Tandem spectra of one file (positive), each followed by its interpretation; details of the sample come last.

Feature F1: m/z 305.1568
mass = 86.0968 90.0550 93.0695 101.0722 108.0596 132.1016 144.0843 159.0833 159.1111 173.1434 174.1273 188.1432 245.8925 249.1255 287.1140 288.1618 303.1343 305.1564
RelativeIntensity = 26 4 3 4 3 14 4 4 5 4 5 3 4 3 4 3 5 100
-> Small ions: 93.0695 C7H9+, 90.0550 C3H8NO2+, 86.0968 C5H12N+. Formula: undetermined. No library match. tR 0.9 min.

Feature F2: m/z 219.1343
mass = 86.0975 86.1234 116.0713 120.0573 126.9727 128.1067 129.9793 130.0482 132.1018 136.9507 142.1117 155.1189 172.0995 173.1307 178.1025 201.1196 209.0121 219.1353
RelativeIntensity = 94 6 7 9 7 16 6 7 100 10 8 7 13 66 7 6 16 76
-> [M+H]+ of C9H18N2O4; a weak lead is Serylleucine, CC(C)CC(NC(=O)C(N)CO)C(=O)O or something close to it. Likely class: Carboxylic acids and derivatives. This scan alone may not settle the call. tR 0.7 min.
Peak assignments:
86.0975 C5H12N+ (loss of C4H7NO4)
116.0713 C5H10NO2+ (loss of C4H9NO2)
128.1067 C7H14NO+ (loss of C2H5NO3)
132.1018 C6H14NO2+ (loss of C3H5NO2)
155.1189 C8H15N2O+ (loss of CH2O2 + H2O)
219.1353 precursor
Candidates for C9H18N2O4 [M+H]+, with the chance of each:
Serylleucine, CC(C)CC(NC(=O)C(N)CO)C(=O)O: 31%
CC(C)CC(NC(=O)C(O)CN)C(=O)O: 9%
Ser-Ile, CCC(C)C(NC(=O)C(N)CO)C(=O)O: 4%
not listed: 56%

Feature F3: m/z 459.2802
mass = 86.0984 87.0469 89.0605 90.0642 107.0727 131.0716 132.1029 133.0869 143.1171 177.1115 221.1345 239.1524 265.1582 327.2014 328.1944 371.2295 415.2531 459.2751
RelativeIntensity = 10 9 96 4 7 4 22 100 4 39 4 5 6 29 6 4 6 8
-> [M+H]+ of C20H42O11; a weak lead is decaethylene glycol, OCCOCCOCCOCCOCCOCCOCCOCCOCCOCCO or something close to it. Likely class: Organooxygen compounds. This scan alone may not settle the call. tR 0.8 min.
Peak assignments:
89.0605 C4H9O2+
133.0869 C6H13O3+
177.1115 C8H17O4+
327.2014 C14H31O8+ (loss of C6H12O3)
371.2295 C16H35O9+ (loss of C4H8O2)
415.2531 C18H39O10+ (loss of C2H4O)
Candidates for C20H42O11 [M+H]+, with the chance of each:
decaethylene glycol, OCCOCCOCCOCCOCCOCCOCCOCCOCCOCCO: 46%
not listed: 54%

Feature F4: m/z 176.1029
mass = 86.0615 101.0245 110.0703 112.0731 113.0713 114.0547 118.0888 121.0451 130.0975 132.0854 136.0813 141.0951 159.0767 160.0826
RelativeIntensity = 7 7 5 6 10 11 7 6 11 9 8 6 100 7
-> Ion C6H14N3O3+, likely [M+H]+ of C6H13N3O3; structure open. Likely class: Carboxylic acids and derivatives. This scan alone may not settle the call. tR 0.9 min.
Peak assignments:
101.0245 C4H5O3+ (loss of C2H9N3)
113.0713 C5H9N2O+ (loss of CH5NO2)
114.0547 C5H8NO2+ (loss of CH6N2O)
130.0975 C5H12N3O+ (loss of CH2O2)
159.0767 C6H11N2O3+ (loss of NH3)
Candidates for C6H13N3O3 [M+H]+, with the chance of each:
Citrulline, NC(=O)NCCCC(N)C(=O)O: 27%
2,5-diamino-2-carbamoylpentanoic acid, NCCCC(N)(C(N)=O)C(=O)O: 5%
not listed: 68%

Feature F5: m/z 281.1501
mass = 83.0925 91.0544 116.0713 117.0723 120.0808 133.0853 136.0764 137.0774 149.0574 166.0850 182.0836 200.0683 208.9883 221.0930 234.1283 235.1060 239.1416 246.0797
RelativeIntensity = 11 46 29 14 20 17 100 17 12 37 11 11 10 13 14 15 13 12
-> Tentative composition C14H21N2O4+. Likely class: Carboxylic acids and derivatives. tR 1.0 min.
Peak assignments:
91.0544 C7H7+ (loss of C7H14N2O4)
116.0713 C5H10NO2+ (loss of C9H11NO2)
120.0808 C8H10N+ (loss of C6H11NO4)
136.0764 C8H10NO+ (loss of C6H11NO3)
182.0836 C12H10N2+•
221.0930 C11H13N2O3+ (loss of C3H8O)

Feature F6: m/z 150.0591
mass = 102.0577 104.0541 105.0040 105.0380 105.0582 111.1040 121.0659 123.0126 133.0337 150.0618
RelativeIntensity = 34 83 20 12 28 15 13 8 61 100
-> Neutral losses: NH3 to 133.0337, CH3NO to 105.0380, CH2O2 to 104.0541. Formula: undetermined. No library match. tR 0.8 min.

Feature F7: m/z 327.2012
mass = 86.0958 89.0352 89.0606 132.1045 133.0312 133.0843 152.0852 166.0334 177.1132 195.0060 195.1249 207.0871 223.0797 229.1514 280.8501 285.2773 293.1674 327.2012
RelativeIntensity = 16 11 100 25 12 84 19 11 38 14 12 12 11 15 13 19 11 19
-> Small ions: 89.0606 C4H9O2+. Formula: undetermined. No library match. tR 0.9 min.

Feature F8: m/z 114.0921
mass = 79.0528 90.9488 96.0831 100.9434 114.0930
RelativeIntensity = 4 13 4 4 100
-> Tentative composition C6H12NO+. This scan alone may not settle the call. tR 0.8 min.

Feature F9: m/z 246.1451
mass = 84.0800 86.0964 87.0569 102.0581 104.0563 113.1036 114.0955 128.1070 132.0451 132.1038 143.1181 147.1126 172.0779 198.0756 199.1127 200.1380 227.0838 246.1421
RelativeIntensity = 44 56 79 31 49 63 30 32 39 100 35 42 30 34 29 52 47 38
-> Tentative composition C10H20N3O4+. tR 1.0 min.

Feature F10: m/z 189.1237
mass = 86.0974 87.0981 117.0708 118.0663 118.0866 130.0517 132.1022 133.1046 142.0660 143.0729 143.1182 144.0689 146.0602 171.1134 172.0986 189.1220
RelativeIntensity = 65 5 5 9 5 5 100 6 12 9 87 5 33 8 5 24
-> Ion C8H17N2O3+, likely [M+H]+ of C8H16N2O3; structure open. The call may need more than this one scan. tR 0.6 min.
Peak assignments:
86.0974 C5H12N+ (loss of C3H5NO3)
118.0663 C8H8N+ (loss of H9NO3)
118.0866 C5H12NO2+ (loss of C3H5NO)
132.1022 C6H14NO2+ (loss of C2H3NO)
143.1182 C7H15N2O+ (loss of CH2O2)
171.1134 C8H15N2O2+ (loss of H2O)
189.1220 precursor
Candidates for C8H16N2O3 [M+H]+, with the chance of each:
Gly-Ile, CCC(C)C(NC(=O)CN)C(=O)O: 12%
not listed: 88%

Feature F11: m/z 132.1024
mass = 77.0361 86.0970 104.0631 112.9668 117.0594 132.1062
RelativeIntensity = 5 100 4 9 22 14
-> Ion C6H14NO2+, likely [M+H]+ of C6H13NO2; structure open. Likely class: Carboxylic acids and derivatives. tR 1.3 min.
Peak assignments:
86.0970 C5H12N+ (loss of CH2O2)
Candidates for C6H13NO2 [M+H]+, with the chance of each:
Isoleucine, CCC(C)C(N)C(=O)O: 27%
Leucine, CC(C)CC(N)C(=O)O: 5%
not listed: 68%

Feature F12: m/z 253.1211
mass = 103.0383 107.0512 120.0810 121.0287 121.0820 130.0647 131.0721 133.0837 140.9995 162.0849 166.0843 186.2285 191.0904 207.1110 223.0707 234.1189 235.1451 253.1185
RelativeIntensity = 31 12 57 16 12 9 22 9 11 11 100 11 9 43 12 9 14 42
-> Small ions: 130.0647 C9H8N+, 120.0810 C8H10N+. Formula: undetermined. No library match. tR 1.1 min.

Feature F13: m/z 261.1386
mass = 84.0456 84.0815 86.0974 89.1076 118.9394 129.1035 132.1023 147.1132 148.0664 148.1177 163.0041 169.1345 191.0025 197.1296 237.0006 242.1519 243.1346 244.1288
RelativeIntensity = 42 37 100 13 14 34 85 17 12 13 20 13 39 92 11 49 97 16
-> Small ions: 169.1345 C9H17N2O+, 147.1132 C6H15N2O2+, 132.1023 C6H14NO2+, 89.1076 C4H13N2+, 84.0815 C5H10N+. Formula: undetermined. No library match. tR 0.7 min.

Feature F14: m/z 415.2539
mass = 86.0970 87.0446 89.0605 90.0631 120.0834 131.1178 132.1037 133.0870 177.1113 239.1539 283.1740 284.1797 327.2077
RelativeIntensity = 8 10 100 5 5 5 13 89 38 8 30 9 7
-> [M+H]+ of C18H38O10, probably Nonaethylene glycol, OCCOCCOCCOCCOCCOCCOCCOCCOCCO. This scan alone may not settle the call. tR 0.9 min.
Peak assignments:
87.0446 C4H7O2+
89.0605 C4H9O2+ (piece *CCOCCO)
133.0870 C6H13O3+ (piece *CCOCCOCCO)
Candidates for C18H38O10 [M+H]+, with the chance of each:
Nonaethylene glycol, OCCOCCOCCOCCOCCOCCOCCOCCOCCO: 75%
COCOCOCCCOCOCCCOCOCCCOCCOCCO: 4%
OCCOCCOCCOCCOCCOCC(O)CCC(CO)(CO)CO: 3%
not listed: 18%

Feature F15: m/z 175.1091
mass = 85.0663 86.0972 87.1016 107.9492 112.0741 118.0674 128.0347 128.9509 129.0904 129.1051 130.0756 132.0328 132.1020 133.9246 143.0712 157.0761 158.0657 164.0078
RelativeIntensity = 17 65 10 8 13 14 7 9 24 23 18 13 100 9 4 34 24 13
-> Small ions: 132.1020 C6H14NO2+, 86.0972 C5H12N+. Formula: undetermined. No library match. tR 1.4 min.

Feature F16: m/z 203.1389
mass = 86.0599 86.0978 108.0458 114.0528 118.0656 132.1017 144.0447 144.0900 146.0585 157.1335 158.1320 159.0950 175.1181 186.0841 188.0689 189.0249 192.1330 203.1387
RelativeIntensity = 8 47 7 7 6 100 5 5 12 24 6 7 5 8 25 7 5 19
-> [M+H]+ of C9H18N2O3; a weak lead is Ala-Leu, CC(C)CC(NC(=O)C(C)N)C(=O)O or something close to it. Likely class: Carboxylic acids and derivatives. tR 0.6 min.
Peak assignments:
86.0599 C4H8NO+ (loss of C5H11NO2)
118.0656 C8H8N+ (loss of CH11NO3)
132.1017 C6H14NO2+ (loss of C3H5NO)
157.1335 C8H17N2O+ (loss of CH2O2)
203.1387 precursor
Candidates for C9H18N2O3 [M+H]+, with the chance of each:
Ala-Leu, CC(C)CC(NC(=O)C(C)N)C(=O)O: 56%
Ala-Ile, CCC(C)C(NC(=O)C(C)N)C(=O)O: 22%
H-Beta-Ala-Leu-OH, CC(C)CC(NC(=O)CCN)C(=O)O: 3%
not listed: 19%

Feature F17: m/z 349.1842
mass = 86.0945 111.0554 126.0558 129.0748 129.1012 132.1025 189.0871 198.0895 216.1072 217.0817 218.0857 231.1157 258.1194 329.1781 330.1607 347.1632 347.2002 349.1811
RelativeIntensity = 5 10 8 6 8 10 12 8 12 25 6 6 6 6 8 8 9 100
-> Neutral losses: HF to 329.1781. Small ions: 132.1025 C6H14NO2+, 126.0558 C6H8NO2+, 111.0554 C5H7N2O+. Formula: undetermined. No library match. tR 1.0 min.

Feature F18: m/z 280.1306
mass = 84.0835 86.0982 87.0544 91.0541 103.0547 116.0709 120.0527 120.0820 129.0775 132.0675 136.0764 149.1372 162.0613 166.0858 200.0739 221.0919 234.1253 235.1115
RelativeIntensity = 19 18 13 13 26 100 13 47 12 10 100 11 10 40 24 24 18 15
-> Neutral losses: CH2O2 to 234.1253. Small ions: 136.0764 C8H10NO+, 116.0709 C5H10NO2+, 103.0547 C8H7+, 91.0541 C7H7+. Formula: undetermined. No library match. tR 1.1 min.

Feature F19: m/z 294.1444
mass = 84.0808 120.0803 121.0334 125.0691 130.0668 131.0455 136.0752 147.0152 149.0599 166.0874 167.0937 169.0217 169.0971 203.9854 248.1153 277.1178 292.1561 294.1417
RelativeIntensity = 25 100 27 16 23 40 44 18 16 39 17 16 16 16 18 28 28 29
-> Neutral losses: NH3 to 277.1178. Small ions: 84.0808 C5H10N+. Formula: undetermined. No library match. tR 1.3 min.

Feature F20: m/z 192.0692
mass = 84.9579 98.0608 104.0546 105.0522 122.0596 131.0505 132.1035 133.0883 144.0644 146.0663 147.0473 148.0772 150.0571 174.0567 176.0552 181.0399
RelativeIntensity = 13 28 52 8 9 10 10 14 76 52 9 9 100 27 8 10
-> Tentative composition C7H14NO3S+. The call may need more than this one scan. tR 0.9 min.

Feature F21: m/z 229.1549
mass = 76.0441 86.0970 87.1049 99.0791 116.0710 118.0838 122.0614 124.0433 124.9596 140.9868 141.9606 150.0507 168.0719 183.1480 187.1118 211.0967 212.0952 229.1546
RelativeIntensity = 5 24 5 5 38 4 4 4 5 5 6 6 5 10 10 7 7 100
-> Ion C11H21N2O3+, likely [M+H]+ of C11H20N2O3; structure open. tR 0.6 min.

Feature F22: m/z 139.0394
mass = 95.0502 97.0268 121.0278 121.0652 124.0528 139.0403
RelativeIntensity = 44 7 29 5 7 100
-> Ion C7H7O3+, likely [M+H]+ of C7H6O3; structure open. This scan alone may not settle the call. tR 1.4 min.
Peak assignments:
95.0502 C6H7O+ (loss of CO2)
121.0278 C7H5O2+ (loss of H2O)
139.0403 precursor
Candidates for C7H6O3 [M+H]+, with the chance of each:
3-hydroxybenzoic acid, O=C(O)c1cccc(O)c1: 13%
4-Hydroxybenzoic acid, O=C(O)c1ccc(O)cc1: 3%
not listed: 84%

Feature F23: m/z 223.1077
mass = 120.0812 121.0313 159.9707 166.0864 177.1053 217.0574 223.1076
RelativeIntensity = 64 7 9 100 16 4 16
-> [M+H]+ of C11H14N2O3; a weak lead is Glycyl-phenylalanine, NCC(=O)NC(Cc1ccccc1)C(=O)O or something close to it. Likely class: Carboxylic acids and derivatives. This scan alone may not settle the call. tR 1.0 min.
Peak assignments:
120.0812 C8H10N+ (loss of C3H5NO3)
166.0864 C9H12NO2+ (loss of C2H3NO)
223.1076 precursor
Candidates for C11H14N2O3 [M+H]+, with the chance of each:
Glycyl-phenylalanine, NCC(=O)NC(Cc1ccccc1)C(=O)O: 52%
not listed: 48%

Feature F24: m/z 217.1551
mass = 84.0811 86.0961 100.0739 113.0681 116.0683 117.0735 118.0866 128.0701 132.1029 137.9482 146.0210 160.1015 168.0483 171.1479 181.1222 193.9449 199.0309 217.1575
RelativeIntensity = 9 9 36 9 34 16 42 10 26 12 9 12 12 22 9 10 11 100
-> Tentative composition C10H21N2O3+. tR 0.6 min.

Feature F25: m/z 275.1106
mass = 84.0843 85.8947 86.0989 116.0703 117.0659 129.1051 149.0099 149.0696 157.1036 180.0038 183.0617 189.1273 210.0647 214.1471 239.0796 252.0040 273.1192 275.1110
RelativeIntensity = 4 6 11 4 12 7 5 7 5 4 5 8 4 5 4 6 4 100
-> Small ions: 117.0659 C4H9N2O2+, 116.0703 C5H10NO2+. Formula: undetermined. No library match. tR 0.9 min.

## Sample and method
Source: Homo sapiens
MS platform: maXis
Study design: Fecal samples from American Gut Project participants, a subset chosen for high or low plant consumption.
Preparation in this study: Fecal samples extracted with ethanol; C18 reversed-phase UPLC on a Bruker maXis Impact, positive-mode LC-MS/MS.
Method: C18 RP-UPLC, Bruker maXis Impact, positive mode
Extract: ethanol
Material: feces
Project: AGP high/low plant consumption subset
